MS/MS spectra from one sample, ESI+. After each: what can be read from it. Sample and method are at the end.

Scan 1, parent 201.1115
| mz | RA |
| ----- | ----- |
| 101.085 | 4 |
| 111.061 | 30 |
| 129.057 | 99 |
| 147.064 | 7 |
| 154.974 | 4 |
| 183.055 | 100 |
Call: Ion formula probably C10H17O4+. A better scan would help confirm this. Much of the strong signal is not assigned to this ion. Eluted at 7.7 min.

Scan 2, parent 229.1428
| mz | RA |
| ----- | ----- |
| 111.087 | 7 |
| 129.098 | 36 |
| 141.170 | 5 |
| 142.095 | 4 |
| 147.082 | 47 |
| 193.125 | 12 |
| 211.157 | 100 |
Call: Ion formula probably C12H21O4+. A better scan would help confirm this. Much of the strong signal is not assigned to this ion. Eluted at 7.7 min.

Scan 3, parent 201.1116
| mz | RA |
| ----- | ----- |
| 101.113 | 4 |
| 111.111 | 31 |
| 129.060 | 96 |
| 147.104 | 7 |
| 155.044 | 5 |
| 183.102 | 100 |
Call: Ion formula probably C10H17O4+. Much of the strong signal is not assigned to this ion. Eluted at 7.7 min.

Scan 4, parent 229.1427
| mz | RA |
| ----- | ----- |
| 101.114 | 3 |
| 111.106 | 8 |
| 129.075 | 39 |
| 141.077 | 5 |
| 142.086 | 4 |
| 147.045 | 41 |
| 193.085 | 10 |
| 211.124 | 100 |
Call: The ion is C12H21O4+. A better scan would help confirm this. Much of the strong signal is not assigned to this ion. Eluted at 7.7 min.

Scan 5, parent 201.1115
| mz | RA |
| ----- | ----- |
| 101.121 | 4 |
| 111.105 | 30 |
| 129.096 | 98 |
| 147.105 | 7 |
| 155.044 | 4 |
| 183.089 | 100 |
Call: Ion formula probably C10H17O4+. A better scan would help confirm this. Much of the strong signal is not assigned to this ion. Eluted at 7.7 min.

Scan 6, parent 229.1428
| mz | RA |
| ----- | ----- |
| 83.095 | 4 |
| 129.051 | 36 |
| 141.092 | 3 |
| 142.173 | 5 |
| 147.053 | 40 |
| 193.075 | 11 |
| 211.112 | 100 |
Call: The ion is C12H21O4+. A better scan would help confirm this. Much of the strong signal is not assigned to this ion. Eluted at 7.7 min.

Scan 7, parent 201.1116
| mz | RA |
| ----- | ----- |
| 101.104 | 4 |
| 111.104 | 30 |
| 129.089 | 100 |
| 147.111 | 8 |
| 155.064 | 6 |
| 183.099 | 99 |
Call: Ion formula probably C10H17O4+. A better scan would help confirm this. Much of the strong signal is not assigned to this ion. Eluted at 7.7 min.

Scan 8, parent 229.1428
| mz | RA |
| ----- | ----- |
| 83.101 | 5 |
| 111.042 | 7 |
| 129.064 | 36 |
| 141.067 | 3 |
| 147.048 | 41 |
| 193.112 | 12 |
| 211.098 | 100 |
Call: Ion formula probably C12H21O4+. A better scan would help confirm this. Much of the strong signal is not assigned to this ion. Eluted at 7.7 min.

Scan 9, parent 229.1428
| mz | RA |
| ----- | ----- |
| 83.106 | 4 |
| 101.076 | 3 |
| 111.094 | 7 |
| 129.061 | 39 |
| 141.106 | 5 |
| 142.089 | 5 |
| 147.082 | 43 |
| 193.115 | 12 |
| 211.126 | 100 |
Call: Ion formula probably C12H21O4+. Much of the strong signal is not assigned to this ion. Eluted at 7.8 min.

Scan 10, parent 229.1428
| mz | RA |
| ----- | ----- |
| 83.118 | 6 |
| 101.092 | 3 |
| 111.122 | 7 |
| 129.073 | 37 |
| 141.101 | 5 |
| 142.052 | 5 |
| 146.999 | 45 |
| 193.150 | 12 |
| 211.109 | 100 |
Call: The ion is C12H21O4+. A better scan would help confirm this. Much of the strong signal is not assigned to this ion. Eluted at 7.8 min.

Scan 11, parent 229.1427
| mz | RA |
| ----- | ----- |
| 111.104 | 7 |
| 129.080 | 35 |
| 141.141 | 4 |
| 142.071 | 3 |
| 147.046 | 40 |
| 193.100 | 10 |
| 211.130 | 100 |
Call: Ion formula probably C12H21O4+. A better scan would help confirm this. Eluted at 7.8 min.

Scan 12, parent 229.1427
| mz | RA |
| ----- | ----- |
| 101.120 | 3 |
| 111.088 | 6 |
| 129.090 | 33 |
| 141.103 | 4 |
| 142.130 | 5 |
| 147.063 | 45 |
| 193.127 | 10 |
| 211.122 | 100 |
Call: Ion formula probably C12H21O4+. A better scan would help confirm this. Much of the strong signal is not assigned to this ion. Eluted at 7.8 min.

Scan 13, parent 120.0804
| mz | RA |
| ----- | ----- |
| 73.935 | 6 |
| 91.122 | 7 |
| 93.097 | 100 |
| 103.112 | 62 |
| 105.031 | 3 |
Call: The ion is C8H10N+. A better scan would help confirm this. Much of the strong signal is not assigned to this ion. Eluted at 7.8 min.

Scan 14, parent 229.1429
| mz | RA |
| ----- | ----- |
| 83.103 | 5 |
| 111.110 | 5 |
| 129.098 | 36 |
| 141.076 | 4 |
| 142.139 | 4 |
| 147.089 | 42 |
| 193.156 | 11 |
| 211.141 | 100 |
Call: Ion formula probably C12H21O4+. A better scan would help confirm this. Much of the strong signal is not assigned to this ion. Eluted at 7.8 min.

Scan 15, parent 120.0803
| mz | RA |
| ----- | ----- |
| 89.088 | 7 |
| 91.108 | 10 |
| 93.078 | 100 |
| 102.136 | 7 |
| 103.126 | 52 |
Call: Ion formula probably C8H10N+. A better scan would help confirm this. Much of the strong signal is not assigned to this ion. Eluted at 7.9 min.

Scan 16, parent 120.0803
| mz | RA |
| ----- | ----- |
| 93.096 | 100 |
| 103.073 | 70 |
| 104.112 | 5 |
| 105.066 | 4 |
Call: Ion formula probably C8H10N+. A better scan would help confirm this. Much of the strong signal is not assigned to this ion. Eluted at 7.9 min.

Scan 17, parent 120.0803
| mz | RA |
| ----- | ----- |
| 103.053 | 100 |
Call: Ion formula probably C8H10N+. A better scan would help confirm this. Eluted at 8.0 min.
Assigned peaks: m/z 103.053 C8H7+ loss of NH3

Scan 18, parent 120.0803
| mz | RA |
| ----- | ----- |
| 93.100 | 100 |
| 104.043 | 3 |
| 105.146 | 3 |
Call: The ion is C8H10N+. A better scan would help confirm this. Much of the strong signal is not assigned to this ion. Eluted at 8.0 min.

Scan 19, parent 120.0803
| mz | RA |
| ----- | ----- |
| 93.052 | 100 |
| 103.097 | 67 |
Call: Ion formula probably C8H10N+. A better scan would help confirm this. Much of the strong signal is not assigned to this ion. Eluted at 8.0 min.

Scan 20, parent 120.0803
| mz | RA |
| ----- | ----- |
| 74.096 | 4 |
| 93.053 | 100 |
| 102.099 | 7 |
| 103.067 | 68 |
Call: Ion formula probably C8H10N+. A better scan would help confirm this. Much of the strong signal is not assigned to this ion. Eluted at 8.0 min.

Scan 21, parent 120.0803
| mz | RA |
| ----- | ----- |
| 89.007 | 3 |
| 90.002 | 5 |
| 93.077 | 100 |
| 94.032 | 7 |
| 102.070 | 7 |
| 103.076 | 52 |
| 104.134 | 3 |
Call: Ion formula probably C8H10N+. A better scan would help confirm this. Much of the strong signal is not assigned to this ion. Eluted at 8.1 min.

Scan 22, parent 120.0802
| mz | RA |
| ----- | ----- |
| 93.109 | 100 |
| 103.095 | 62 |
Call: Ion formula probably C8H10N+. A better scan would help confirm this. Much of the strong signal is not assigned to this ion. Eluted at 8.2 min.

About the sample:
Source: Homo sapiens
Mass spectrometer: LTQ Orbitrap Velos (Thermo Scientific)
Preparation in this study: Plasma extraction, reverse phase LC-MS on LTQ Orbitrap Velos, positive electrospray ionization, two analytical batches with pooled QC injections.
Material: maternal plasma
Title: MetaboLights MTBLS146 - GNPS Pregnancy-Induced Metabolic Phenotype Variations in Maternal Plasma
